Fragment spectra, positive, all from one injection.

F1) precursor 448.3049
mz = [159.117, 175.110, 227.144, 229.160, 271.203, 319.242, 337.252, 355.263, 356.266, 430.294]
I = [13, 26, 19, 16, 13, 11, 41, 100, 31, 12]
annotation = ["C12H15+", "", "", "C16H21O+", "", "C24H31+", "C24H33O+", "C24H35O2+ loss of C2H7NO3", "", "C26H40NO4+ loss of H2O"]
Interpretation: C26H42NO5+; most likely C26H41NO5 as [M+H]+. No structure assigned. Class: Steroids and steroid derivatives. RT 7.7 min.
Ranked candidates for C26H41NO5 [M+H]+: 7-oxo-glycolithocholate, CC(CCC(=O)NCC(=O)O)C1CCC2C3C(=O)CC4CC(O)CCC4(C)C3CCC12C (0.11) | CC(CCC(=O)NCC(=O)O)C1CCC2C3CC(=O)C4CC(O)CCC4(C)C3CCC12C (in silico) (0.06) | something else (0.83)

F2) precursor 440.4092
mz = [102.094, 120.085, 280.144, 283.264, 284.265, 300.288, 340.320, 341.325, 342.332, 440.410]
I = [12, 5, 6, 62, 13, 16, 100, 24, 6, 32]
annotation = ["", "", "", "C18H35O2+", "", "", "C21H42NO2+", "", "", "C27H54NO3+ precursor"]
Interpretation: C27H54NO3+; most likely C27H53NO3 as [M+H]+. No structure assigned. This scan alone may not settle the call. RT 7.8 min.
Ranked candidates for C27H53NO3 [M+H]+: CCCCCCCCCCCCCCCC(=O)OCCN1C(C)(C)CC(O)CC1(C)C (in silico) (0.18) | something else (0.82)

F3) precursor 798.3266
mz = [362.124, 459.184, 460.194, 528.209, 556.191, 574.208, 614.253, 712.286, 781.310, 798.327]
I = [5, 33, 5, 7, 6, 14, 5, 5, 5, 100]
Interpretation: C35H49N7NaO13+; most likely C35H49N7O13 as [M+Na]+. No structure assigned. Class: Polypeptides. This ion alone may not settle the call. RT 7.8 min.

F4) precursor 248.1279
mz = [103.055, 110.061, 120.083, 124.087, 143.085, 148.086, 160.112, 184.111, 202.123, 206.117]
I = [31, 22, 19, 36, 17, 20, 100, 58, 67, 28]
annotation = ["C8H7+", "", "", "", "", "", "C11H14N+ loss of C3H4O3", "", "C13H16NO+ loss of CH2O2", "C12H16NO2+ loss of C2H2O"]
Interpretation: Tentative composition C14H18NO3+. This spectrum alone may not be enough to confirm it. RT 7.8 min.

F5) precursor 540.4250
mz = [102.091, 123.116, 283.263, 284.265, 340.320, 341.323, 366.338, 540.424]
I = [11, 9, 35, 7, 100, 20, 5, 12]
annotation = ["C5H12NO+", "", "C18H35O2+", "", "C21H42NO2+", "", "C23H44NO2+", "C31H58NO6+ precursor"]
Interpretation: C31H58NO6+; most likely C31H57NO6 as [M+H]+. No structure assigned. Class: Fatty Acyls. RT 7.9 min.
Ranked candidates for C31H57NO6 [M+H]+: CCCCCCCCCCCCCCCC(=O)OCCN1C(C)(C)CC(OC(=O)CCC(=O)O)CC1(C)C (in silico) (0.23) | something else (0.77)

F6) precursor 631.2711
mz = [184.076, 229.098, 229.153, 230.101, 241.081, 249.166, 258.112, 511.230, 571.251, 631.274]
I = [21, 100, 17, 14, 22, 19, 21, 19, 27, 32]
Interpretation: Mass differences fit C2H4O2 to 571.251. No formula scored well. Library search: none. RT 8.0 min.

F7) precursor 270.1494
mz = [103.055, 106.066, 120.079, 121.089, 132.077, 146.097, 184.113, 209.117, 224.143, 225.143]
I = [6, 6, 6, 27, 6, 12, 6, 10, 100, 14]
annotation = ["C8H7+", "C7H8N+", "", "C8H11N+•", "", "C10H12N+", "C13H14N+ loss of C4H6O2", "", "C16H18N+ loss of CH2O2", ""]
Interpretation: C17H20NO2+; most likely C17H19NO2 as [M+H]+. No structure assigned. This scan alone may not settle the call. RT 8.1 min.

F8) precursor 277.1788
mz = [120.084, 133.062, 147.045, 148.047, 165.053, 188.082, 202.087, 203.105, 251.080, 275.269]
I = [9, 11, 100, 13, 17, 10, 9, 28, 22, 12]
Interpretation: C17H25O3+; most likely C17H24O3 as [M+H]+. No structure assigned. RT 8.1 min.

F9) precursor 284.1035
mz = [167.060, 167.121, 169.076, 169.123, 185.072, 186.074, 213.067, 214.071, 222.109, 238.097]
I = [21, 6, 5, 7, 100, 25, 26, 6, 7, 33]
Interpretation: Tentative composition C15H14N3O3+. This scan alone may not settle the call. RT 8.2 min.

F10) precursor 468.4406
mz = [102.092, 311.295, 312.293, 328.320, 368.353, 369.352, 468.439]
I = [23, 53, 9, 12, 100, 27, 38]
annotation = ["C5H12NO+", "C20H39O2+", "", "C20H42NO2+", "C23H46NO2+", "C27H45+ loss of C2H13NO3", "C29H58NO3+ precursor"]
Interpretation: Tentatively CCCCCCCCCCCCCCCCCC(=O)OCCN1C(C)(C)CC(O)CC1(C)C or a related isomer (C29H57NO3, [M+H]+). Class: Fatty Acyls. RT 8.2 min.
Ranked candidates for C29H57NO3 [M+H]+: CCCCCCCCCCCCCCCCCC(=O)OCCN1C(C)(C)CC(O)CC1(C)C (0.61) | something else (0.39)

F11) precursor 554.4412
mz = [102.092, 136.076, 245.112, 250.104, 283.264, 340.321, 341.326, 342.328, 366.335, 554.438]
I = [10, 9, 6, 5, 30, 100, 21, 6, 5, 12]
annotation = ["C5H12NO+", "C8H10NO+", "", "", "C18H35O2+", "C21H42NO2+", "", "", "", "C32H60NO6+ precursor"]
Interpretation: Composition C32H60NO6+; not identified further. Class: Fatty Acyls. This scan alone may not settle the call. RT 8.3 min.

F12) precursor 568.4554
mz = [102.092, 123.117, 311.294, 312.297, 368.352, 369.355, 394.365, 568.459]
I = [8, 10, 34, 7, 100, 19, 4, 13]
annotation = ["C5H12NO+", "C9H15+", "C20H39O2+", "", "C23H46NO2+", "", "", "C33H62NO6+ precursor"]
Interpretation: C33H62NO6+; most likely C33H61NO6 as [M+H]+. No structure assigned. RT 8.4 min.
Ranked candidates for C33H61NO6 [M+H]+: CCCCCCCCCCCCCCCCCC(=O)OCCN1C(C)(C)CC(OC(=O)CCC(=O)O)CC1(C)C (in silico) (0.21) | something else (0.79)

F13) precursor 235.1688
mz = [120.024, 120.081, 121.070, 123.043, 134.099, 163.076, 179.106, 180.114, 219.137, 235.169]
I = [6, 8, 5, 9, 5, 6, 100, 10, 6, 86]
annotation = ["", "", "", "C7H7O2+", "", "C10H11O2+ loss of C5H12", "C11H15O2+ loss of C4H8", "C11H16O2+•", "", "C15H23O2+ precursor"]
Interpretation: [M+H]+ of C15H22O2, probably 3,5-Ditert-butyl-4-hydroxybenzaldehyde, CC(C)(C)c1cc(C=O)cc(C(C)(C)C)c1O. This scan alone may not settle the call. RT 8.4 min.
Ranked candidates for C15H22O2 [M+H]+: 3,5-Ditert-butyl-4-hydroxybenzaldehyde, CC(C)(C)c1cc(C=O)cc(C(C)(C)C)c1O (0.74) | 3,5-Di-tert-butylsalicylaldehyde, CC(C)(C)c1cc(C=O)c(O)c(C(C)(C)C)c1 (0.11) | something else (0.15)

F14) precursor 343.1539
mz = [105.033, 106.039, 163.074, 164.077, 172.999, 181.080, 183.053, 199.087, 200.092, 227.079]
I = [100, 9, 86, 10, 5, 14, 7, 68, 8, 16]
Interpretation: Composition C20H23O5+; not identified further. This scan alone may not settle the call. Much of the strong signal is not assigned to this ion. RT 8.5 min.

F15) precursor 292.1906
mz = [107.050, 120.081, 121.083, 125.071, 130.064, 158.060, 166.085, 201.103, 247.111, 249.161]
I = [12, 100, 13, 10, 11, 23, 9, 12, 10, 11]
annotation = ["C7H7O+", "C8H10N+", "", "", "", "C10H8NO+", "", "", "", ""]
Interpretation: C17H26NO3+; most likely C17H25NO3 as [M+H]+. No structure assigned. Class: Carboxylic acids and derivatives. This scan alone may not settle the call. RT 8.6 min.

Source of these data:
Sample origin: Cutibacterium acnes
Instrument: maXis
Study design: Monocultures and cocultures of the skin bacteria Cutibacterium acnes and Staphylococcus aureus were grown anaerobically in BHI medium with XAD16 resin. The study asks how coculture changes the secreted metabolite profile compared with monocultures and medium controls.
Medium: BHI with XAD16
Treatment: monoculture
Setting: anaerobic
Material: culture XAD16 extract
Strain: KPA171202
Method: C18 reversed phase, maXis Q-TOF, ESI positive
Extract: methanol-water (4:1)
Study: C.acnes and S.aureus BHI coculture Pre XAD
Repository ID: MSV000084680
